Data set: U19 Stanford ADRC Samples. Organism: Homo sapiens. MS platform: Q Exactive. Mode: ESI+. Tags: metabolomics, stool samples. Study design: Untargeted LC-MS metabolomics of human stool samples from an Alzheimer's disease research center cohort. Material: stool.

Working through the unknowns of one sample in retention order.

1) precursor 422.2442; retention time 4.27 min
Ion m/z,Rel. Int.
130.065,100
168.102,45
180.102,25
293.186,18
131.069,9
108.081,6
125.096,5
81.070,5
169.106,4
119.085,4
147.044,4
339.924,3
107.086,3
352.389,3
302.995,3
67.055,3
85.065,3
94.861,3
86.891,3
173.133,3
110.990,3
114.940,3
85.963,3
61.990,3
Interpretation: C25H32N3O3+; most likely C25H31N3O3 as [M+H]+. No structure assigned.
Assigned peaks: m/z 293.186 C16H25N2O3+ | m/z 180.102 C10H14NO2+ | m/z 168.102 C9H14NO2+ | m/z 130.065 C9H8N+ | m/z 125.096 C8H13O+ | m/z 108.081 C7H10N+ | m/z 81.070 C6H9+

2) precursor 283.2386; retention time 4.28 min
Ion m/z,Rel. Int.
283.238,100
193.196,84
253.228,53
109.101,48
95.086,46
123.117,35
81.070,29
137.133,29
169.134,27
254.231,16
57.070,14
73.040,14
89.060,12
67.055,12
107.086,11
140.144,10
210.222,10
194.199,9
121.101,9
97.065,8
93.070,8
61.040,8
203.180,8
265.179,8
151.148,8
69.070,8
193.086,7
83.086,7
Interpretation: C16H31N2O2+; most likely C16H30N2O2 as [M+H]+. No structure assigned.
Assigned peaks: m/z 283.238 C16H31N2O2+ precursor | m/z 253.228 C15H29N2O+ loss of CH2O | m/z 210.222 C14H28N+ loss of C2H3NO2 | m/z 203.180 C15H23+ loss of CH8N2O2 | m/z 193.196 C14H25+ loss of C2H6N2O2 | m/z 169.134 C9H17N2O+ | m/z 151.148 C11H19+ | m/z 140.144 C9H18N+ | m/z 137.133 C10H17+ | m/z 123.117 C9H15+ | m/z 121.101 C9H13+ | m/z 109.101 C8H13+ | m/z 107.086 C8H11+ | m/z 97.065 C6H9O+ | m/z 95.086 C7H11+ | m/z 93.070 C7H9+ | m/z 83.086 C6H11+ | m/z 81.070 C6H9+ | m/z 73.040 C2H5N2O+ | m/z 69.070 C5H9+ | m/z 67.055 C5H7+ | m/z 57.070 C4H9+

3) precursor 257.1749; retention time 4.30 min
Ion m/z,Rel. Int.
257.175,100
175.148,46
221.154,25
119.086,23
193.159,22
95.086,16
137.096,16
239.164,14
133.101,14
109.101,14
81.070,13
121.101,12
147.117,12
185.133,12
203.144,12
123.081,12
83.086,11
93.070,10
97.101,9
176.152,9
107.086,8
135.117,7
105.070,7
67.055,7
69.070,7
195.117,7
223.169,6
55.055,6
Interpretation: Tentatively the lipid FA 14:2;O2 (C14H24O4, [M+H]+).
Assigned peaks: m/z 257.175 C14H25O4+ precursor | m/z 239.164 C14H23O3+ loss of H2O | m/z 221.154 C14H21O2+ loss of 2 H2O | m/z 203.144 C14H19O+ loss of 3 H2O | m/z 193.159 C13H21O+ loss of CH2O2 + H2O | m/z 185.133 C14H17+ loss of H8O4 | m/z 175.148 C13H19+ loss of CH6O4 | m/z 147.117 C11H15+ | m/z 137.096 C9H13O+ | m/z 135.117 C10H15+ | m/z 133.101 C10H13+ | m/z 123.081 C8H11O+ | m/z 121.101 C9H13+ | m/z 119.086 C9H11+ | m/z 109.101 C8H13+ | m/z 107.086 C8H11+ | m/z 105.070 C8H9+ | m/z 97.101 C7H13+ | m/z 95.086 C7H11+ | m/z 93.070 C7H9+ | m/z 83.086 C6H11+ | m/z 81.070 C6H9+ | m/z 69.070 C5H9+ | m/z 67.055 C5H7+ | m/z 55.055 C4H7+

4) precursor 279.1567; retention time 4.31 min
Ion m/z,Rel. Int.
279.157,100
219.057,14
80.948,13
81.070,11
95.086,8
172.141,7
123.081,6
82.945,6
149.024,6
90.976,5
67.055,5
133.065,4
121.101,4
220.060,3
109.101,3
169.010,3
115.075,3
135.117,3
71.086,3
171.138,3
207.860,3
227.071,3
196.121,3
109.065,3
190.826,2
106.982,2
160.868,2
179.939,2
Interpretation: Tentative composition C14H24NaO4+. This ion alone may not settle the call.

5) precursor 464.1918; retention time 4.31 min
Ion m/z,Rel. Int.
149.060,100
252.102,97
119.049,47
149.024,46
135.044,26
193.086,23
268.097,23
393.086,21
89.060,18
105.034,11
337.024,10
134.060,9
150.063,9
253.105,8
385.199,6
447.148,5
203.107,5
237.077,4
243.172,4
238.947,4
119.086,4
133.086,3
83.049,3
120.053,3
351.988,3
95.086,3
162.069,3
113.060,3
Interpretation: Tentative composition C23H30NO9+. A better scan would help confirm this.
Assigned peaks: m/z 268.097 C16H14NO3+ | m/z 252.102 C16H14NO2+ | m/z 203.107 C13H15O2+ | m/z 193.086 C11H13O3+ | m/z 149.060 C9H9O2+ | m/z 149.024 C8H5O3+ | m/z 135.044 C8H7O2+ | m/z 119.049 C8H7O+ | m/z 105.034 C7H5O+ | m/z 89.060 C4H9O2+

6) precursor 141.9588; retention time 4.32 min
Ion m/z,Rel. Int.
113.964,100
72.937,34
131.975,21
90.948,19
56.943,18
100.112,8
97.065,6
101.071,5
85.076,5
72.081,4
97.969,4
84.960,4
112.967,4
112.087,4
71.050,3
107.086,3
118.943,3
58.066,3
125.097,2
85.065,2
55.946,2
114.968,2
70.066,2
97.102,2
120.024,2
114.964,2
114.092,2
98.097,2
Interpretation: Likely inorganic or metal-containing ion.

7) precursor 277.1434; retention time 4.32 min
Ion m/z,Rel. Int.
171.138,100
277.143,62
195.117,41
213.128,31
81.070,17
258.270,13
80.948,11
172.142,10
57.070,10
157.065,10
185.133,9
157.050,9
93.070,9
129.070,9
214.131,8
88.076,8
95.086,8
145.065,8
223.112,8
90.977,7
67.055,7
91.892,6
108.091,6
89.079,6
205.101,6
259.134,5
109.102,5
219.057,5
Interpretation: Composition C16H21O4+; not identified further.

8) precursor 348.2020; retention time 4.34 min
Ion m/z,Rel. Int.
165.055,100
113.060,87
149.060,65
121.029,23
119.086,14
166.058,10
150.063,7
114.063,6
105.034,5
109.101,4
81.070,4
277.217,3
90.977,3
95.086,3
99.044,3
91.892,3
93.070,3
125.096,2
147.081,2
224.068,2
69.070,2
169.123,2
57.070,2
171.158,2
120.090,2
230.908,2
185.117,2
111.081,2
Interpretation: Likely Tetraethylene glycol dimethacrylate, C=C(C)C(=O)OCCOCCOCCOCCOC(=O)C(=C)C (C16H26O7, [M+NH4]+).
Assigned peaks: m/z 165.055 C9H9O3+ | m/z 149.060 C9H9O2+ | m/z 121.029 C7H5O2+ | m/z 119.086 C9H11+ | m/z 113.060 C6H9O2+ (*CCOC(=O)C(=C)C) | m/z 105.034 C7H5O+
Possible structures for C16H26O7 [M+NH4]+ (probability): Tetraethylene glycol dimethacrylate, C=C(C)C(=O)OCCOCCOCCOCCOC(=O)C(=C)C (0.74) | something else (0.26)

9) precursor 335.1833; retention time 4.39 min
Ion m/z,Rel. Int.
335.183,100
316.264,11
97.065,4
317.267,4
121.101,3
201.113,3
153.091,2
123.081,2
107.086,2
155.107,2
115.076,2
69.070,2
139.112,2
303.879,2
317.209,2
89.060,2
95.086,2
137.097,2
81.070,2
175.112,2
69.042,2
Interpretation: Tentative composition C17H28NaO5+. A better scan would help confirm this.
Assigned peaks: m/z 335.183 C17H28NaO5+ precursor | m/z 201.113 C10H17O4+ | m/z 175.112 C12H15O+ | m/z 155.107 C9H15O2+ | m/z 153.091 C9H13O2+ | m/z 139.112 C9H15O+ | m/z 137.097 C9H13O+ | m/z 123.081 C8H11O+ | m/z 121.101 C9H13+ | m/z 115.076 C6H11O2+ | m/z 107.086 C8H11+ | m/z 97.065 C6H9O+ | m/z 95.086 C7H11+ | m/z 81.070 C6H9+ | m/z 69.070 C5H9+

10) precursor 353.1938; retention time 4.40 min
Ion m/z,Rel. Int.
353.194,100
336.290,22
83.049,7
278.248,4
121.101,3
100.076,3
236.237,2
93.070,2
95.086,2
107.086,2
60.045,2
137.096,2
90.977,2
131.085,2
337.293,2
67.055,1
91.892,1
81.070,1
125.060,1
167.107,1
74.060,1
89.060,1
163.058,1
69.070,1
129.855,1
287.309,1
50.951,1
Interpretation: Composition C17H30NaO6+; not identified further. This ion alone may not settle the call.

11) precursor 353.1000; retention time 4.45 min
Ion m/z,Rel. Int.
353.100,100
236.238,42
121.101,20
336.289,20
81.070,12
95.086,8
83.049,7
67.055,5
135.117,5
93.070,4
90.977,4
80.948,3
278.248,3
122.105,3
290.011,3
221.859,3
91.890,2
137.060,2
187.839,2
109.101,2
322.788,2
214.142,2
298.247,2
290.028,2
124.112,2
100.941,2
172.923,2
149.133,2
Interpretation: Tentative composition C18H18NaO6+. A better scan would help confirm this.

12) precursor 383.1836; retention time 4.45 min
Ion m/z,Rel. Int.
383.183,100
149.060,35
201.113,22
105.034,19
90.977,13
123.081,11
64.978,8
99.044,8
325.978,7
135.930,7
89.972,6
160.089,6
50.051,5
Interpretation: C21H28NaO5+; most likely C21H28O5 as [M+Na]+. No structure assigned. This ion alone may not settle the call.
Assigned peaks: m/z 383.183 C21H28NaO5+ precursor | m/z 201.113 C10H17O4+ | m/z 160.089 C11H12O+• | m/z 149.060 C9H9O2+ | m/z 123.081 C8H11O+ | m/z 105.034 C7H5O+ | m/z 99.044 C5H7O2+

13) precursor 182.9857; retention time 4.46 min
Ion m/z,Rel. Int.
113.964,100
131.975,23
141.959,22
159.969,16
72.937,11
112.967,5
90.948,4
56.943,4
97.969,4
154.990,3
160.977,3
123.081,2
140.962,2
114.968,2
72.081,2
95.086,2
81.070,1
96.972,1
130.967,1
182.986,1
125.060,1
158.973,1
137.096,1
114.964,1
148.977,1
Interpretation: Likely inorganic or metal-containing ion.

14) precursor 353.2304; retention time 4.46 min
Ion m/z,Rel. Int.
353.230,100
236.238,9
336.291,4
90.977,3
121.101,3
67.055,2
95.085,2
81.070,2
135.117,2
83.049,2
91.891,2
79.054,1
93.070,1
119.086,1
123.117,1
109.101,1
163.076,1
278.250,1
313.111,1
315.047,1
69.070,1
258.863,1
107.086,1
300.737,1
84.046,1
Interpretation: C18H34NaO5+; most likely C18H34O5 as [M+Na]+. No structure assigned.

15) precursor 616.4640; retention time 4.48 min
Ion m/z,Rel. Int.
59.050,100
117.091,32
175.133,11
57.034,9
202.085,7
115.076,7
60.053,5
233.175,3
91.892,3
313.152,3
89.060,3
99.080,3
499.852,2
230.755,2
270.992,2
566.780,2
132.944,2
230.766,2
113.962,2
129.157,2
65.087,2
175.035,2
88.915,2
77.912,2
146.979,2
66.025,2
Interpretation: Likely PPG (10), CC(O)COC(C)COC(C)COC(C)COC(C)COC(C)COC(C)COC(C)COC(C)COC(C)CO (C30H62O11, [M+NH4]+). Likely class: Organooxygen compounds.
Assigned peaks: m/z 175.133 C9H19O3+ | m/z 117.091 C6H13O2+ | m/z 115.076 C6H11O2+ | m/z 59.050 C3H7O+ | m/z 57.034 C3H5O+
Possible structures for C30H62O11 [M+NH4]+ (probability): PPG (10), CC(O)COC(C)COC(C)COC(C)COC(C)COC(C)COC(C)COC(C)COC(C)COC(C)CO (0.80) | CC(O)COC(C)COC(C)COC(C)COC(C)COCC(C)OCC(C)OCC(C)OCC(C)OCC(C)O (0.06) | something else (0.14)

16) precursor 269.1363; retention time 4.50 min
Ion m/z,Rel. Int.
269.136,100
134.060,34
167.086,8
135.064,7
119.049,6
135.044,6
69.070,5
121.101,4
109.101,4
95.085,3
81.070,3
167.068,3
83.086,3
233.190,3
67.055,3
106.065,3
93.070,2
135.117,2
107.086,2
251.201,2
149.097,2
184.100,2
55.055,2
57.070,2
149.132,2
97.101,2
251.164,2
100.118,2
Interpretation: Composition C12H22NaO5+; not identified further. This ion alone may not settle the call.

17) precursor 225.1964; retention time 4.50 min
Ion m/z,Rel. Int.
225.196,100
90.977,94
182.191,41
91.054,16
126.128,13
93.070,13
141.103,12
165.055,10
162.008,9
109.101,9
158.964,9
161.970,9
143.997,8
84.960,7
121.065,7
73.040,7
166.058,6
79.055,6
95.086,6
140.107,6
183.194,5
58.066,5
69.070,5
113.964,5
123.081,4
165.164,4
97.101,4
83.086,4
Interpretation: Tentative composition C13H25N2O+. This spectrum alone may not be enough to confirm it.

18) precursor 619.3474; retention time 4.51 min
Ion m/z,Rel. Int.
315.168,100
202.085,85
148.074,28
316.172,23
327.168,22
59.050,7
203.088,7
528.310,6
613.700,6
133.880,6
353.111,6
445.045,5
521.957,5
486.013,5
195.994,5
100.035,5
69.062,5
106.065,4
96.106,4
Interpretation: Likely Stercobilinogen, CCC1C(=O)NC(Cc2[nH]c(Cc3[nH]c(CC4NC(=O)C(C)C4CC)c(C)c3CCC(=O)O)c(CCC(=O)O)c2C)C1C (C33H48N4O6, [M+Na]+).
Assigned peaks: m/z 528.310 C32H43NNaO4+ loss of CH5N3O2 | m/z 353.111 C17H18N2NaO5+ | m/z 327.168 C17H24N2NaO3+ | m/z 315.168 C16H24N2NaO3+ | m/z 202.085 C10H13NNaO2+ | m/z 148.074 C7H11NNaO+ | m/z 106.065 C7H8N+ | m/z 59.050 C3H7O+
Possible structures for C33H48N4O6 [M+Na]+ (probability): Stercobilinogen, CCC1C(=O)NC(Cc2[nH]c(Cc3[nH]c(CC4NC(=O)C(C)C4CC)c(C)c3CCC(=O)O)c(CCC(=O)O)c2C)C1C (0.75) | something else (0.25)

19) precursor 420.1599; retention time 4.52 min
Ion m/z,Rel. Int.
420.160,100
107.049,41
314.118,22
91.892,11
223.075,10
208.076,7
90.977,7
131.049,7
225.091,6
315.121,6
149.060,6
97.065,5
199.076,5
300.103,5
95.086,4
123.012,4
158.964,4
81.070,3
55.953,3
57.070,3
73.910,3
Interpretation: Ranked ion formulas (unconfirmed): C28H22NO3+ 0.55. If right, neutral C28H21NO3, [M+H]+. Under C28H22NO3+: fragment formulas: 314.118 C21H16NO2+, 300.103 C20H14NO2+, 225.091 C15H13O2+, 223.075 C15H11O2+, 208.076 C14H10NO+, 199.076 C13H11O2+, 149.060 C9H9O2+, 131.049 C9H7O+, 107.049 C7H7O+, 97.065 C6H9O+, 95.086 C7H11+, 81.070 C6H9+, 57.070 C4H9+. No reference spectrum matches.
